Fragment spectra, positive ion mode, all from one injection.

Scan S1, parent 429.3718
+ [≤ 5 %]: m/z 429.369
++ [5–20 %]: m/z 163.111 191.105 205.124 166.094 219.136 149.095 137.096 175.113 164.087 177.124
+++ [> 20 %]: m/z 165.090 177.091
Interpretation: The ion is C29H49O2+. This scan alone may not settle the call. Elutes at 11.8 min.

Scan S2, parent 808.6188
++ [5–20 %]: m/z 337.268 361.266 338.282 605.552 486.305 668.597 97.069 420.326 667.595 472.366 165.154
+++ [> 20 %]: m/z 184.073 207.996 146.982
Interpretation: Peaks explained: 668.597 C44H78NO3+, 420.326 C29H42NO+. Ion formula probably C47H87NO7P+. Elutes at 11.9 min.

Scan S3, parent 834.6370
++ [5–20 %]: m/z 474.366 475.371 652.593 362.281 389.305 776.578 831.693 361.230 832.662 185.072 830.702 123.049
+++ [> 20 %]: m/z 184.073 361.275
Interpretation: Ion formula probably C49H89NO7P+. Elutes at 11.9 min.

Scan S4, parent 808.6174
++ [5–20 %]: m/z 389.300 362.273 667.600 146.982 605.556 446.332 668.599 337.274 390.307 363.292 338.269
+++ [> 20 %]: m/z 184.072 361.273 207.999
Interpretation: Ion formula probably C47H87NO7P+. This scan alone may not settle the call. Elutes at 11.9 min.

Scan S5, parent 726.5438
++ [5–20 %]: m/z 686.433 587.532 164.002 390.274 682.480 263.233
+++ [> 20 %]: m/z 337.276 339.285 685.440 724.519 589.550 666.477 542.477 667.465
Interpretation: The ion is C41H77NO7P+. This scan alone may not settle the call. Elutes at 12.0 min.

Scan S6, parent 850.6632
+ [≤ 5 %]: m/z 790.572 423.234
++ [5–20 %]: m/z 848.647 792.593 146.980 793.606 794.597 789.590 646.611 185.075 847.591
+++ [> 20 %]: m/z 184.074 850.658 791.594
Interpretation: The ion is C50H93NO7P+. This scan alone may not settle the call. Elutes at 12.1 min.

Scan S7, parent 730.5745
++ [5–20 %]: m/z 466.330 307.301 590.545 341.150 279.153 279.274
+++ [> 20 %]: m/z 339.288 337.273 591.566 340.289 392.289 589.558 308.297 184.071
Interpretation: The ion is C41H81NO7P+. Elutes at 12.1 min.

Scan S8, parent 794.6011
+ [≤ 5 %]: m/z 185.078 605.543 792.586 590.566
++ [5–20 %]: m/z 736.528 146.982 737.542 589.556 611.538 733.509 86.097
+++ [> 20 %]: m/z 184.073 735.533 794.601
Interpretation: Likely the lipid PC O-38:5 (C46H84NO7P, [M+H]+). This scan alone may not settle the call. Elutes at 12.2 min.

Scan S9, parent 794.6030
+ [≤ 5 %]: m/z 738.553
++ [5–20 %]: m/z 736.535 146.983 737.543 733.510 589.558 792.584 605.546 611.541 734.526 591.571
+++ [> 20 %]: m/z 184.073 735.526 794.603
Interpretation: Likely the lipid PC O-38:5 (C46H84NO7P, [M+H]+). This scan alone may not settle the call. Elutes at 12.2 min.

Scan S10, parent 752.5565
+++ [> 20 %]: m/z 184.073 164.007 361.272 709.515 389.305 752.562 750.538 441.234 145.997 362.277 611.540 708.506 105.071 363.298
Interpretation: Peaks explained: 709.515 C41H74O7P+, 611.540 C41H71O3+, 389.305 C25H41O3+, 361.272 C23H37O3+. Ion formula probably C43H79NO7P+. Likely class: Glycerophospholipids. Elutes at 12.2 min.

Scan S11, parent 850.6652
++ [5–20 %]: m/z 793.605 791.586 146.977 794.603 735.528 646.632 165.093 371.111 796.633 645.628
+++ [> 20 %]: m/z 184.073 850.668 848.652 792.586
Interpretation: Assigned ions: 796.633 C50H87NO4P+, 794.603 C46H85NO7P+, 792.586 C46H83NO7P+, 735.528 C43H76O7P+. Likely formula C50H92NO7P ([M+H]+, ion C50H93NO7P+). Likely class: Glycerophospholipids. Elutes at 12.3 min.

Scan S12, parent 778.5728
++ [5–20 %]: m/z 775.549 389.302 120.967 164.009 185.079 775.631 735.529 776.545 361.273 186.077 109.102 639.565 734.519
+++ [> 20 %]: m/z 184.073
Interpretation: Assigned ions: 735.529 C43H76O7P+, 389.302 C25H41O3+, 120.967 C2H2O4P+. Likely formula C45H80NO7P ([M+H]+, ion C45H81NO7P+). Likely class: Glycerophospholipids. Elutes at 12.4 min.

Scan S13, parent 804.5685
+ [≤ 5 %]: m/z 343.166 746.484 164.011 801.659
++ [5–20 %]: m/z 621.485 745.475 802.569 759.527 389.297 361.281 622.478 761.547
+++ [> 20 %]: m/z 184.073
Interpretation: Tentatively the lipid PS 37:1 (C43H82NO10P, [M+H]+). This scan alone may not settle the call. Elutes at 12.4 min.

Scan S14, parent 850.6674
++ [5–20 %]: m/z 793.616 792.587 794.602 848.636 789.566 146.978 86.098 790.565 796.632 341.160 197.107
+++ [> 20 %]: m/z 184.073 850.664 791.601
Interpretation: Main product ions: 794.602 C46H85NO7P+, 792.587 C46H83NO7P+. Likely the lipid PC O-42:5 (C50H92NO7P, [M+H]+). Elutes at 12.4 min.

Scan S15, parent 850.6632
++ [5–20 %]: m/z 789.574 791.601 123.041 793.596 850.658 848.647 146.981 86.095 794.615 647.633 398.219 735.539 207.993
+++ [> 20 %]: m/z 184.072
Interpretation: Likely formula C50H92NO7P ([M+H]+, ion C50H93NO7P+). Likely class: Glycerophospholipids. This scan alone may not settle the call. Elutes at 12.4 min.

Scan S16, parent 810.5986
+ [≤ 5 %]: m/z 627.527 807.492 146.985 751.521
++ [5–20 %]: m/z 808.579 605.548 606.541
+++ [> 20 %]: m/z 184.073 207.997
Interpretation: Fragments: 605.548 C39H73O4+, 146.985 C4H4O4P+. Likely the lipid PC 38:4 (C46H84NO8P, [M+H]+). Elutes at 12.4 min.

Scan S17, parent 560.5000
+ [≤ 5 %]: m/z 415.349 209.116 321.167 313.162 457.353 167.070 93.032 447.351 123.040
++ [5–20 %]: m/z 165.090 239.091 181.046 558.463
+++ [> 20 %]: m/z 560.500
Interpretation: The ion is C34H67NNaO3+. This ion alone may not settle the call. Elutes at 12.6 min.

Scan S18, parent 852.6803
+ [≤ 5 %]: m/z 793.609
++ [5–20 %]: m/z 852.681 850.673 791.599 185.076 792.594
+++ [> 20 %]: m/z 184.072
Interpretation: Ion formula probably C50H95NO7P+. This scan alone may not settle the call. Elutes at 12.7 min.

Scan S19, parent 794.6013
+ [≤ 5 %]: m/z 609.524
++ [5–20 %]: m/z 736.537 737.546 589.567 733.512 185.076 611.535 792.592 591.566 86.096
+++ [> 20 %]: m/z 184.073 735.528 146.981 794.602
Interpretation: Likely formula C46H84NO7P ([M+H]+, ion C46H85NO7P+). Likely class: Glycerophospholipids. This scan alone may not settle the call. Elutes at 12.7 min.

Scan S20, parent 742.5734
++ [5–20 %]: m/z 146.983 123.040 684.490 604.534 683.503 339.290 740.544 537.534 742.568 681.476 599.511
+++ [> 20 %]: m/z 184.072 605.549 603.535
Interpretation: Peaks explained: 605.549 C39H73O4+, 603.535 C39H71O4+. Likely the lipid PC O-34:3 (C42H80NO7P, [M+H]+). Elutes at 12.7 min.

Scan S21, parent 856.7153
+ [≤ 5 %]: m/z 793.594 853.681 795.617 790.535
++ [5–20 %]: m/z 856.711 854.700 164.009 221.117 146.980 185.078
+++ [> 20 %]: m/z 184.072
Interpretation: Tentatively the lipid PC O-42:2 (C50H98NO7P, [M+H]+). This scan alone may not settle the call. Elutes at 12.7 min.

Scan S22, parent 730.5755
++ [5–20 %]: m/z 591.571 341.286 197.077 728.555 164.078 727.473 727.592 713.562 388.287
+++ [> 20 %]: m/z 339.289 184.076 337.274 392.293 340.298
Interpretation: The ion is C41H81NO7P+. Likely class: Glycerophospholipids. This scan alone may not settle the call. Elutes at 12.8 min.

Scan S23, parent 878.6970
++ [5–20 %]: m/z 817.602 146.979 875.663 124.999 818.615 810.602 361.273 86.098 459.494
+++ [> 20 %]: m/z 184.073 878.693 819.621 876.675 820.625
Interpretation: Peaks explained: 819.621 C49H88O7P+, 361.273 C23H37O3+, 124.999 C2H6O4P+. Likely formula C52H96NO7P ([M+H]+, ion C52H97NO7P+). Likely class: Glycerophospholipids. Elutes at 12.8 min.

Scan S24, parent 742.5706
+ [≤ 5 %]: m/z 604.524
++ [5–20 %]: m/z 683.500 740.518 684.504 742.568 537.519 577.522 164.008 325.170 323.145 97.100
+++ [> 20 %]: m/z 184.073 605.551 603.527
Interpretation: Peaks explained: 683.500 C39H72O7P+, 605.551 C39H73O4+, 97.100 C7H13+. Likely the lipid PC O-34:3 (C42H80NO7P, [M+H]+). Elutes at 12.8 min.

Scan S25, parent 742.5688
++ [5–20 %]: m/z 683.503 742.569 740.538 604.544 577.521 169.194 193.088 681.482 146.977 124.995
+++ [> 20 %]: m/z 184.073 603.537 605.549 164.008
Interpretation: Ion formula probably C42H81NO7P+. This scan alone may not settle the call. Elutes at 12.8 min.

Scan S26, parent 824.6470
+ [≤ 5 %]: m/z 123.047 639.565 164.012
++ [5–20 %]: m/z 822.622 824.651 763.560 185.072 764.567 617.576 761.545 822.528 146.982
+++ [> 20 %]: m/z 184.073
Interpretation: Likely the lipid PC O-40:4 (C48H90NO7P, [M+H]+). This scan alone may not settle the call. Elutes at 12.9 min.

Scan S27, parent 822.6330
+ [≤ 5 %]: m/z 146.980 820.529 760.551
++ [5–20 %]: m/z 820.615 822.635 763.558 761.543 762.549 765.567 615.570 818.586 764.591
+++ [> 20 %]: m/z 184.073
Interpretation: Likely the lipid PC O-40:5 (C48H88NO7P, [M+H]+). This scan alone may not settle the call. Elutes at 12.9 min.

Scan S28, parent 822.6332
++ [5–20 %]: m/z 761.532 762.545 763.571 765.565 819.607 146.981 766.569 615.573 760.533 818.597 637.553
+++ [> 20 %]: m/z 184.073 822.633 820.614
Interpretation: Tentatively the lipid PC O-40:5 (C48H88NO7P, [M+H]+). Elutes at 12.9 min.

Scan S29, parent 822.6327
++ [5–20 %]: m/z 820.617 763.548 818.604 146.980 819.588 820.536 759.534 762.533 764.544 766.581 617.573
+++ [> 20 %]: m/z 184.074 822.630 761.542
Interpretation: Likely the lipid PC O-40:5 (C48H88NO7P, [M+H]+). This scan alone may not settle the call. Elutes at 13.0 min.

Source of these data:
Organism or sample type: Homo sapiens
MS platform: maXis
This injection: method: Bruker maXis Impact II, C18 reversed-phase LC-MS/MS; clinical group: cystic fibrosis; material: sputum; extract: ethyl acetate and methanol
Study: Longitudinal CF Sputum Samples
Keywords: Cystic Fibrosis
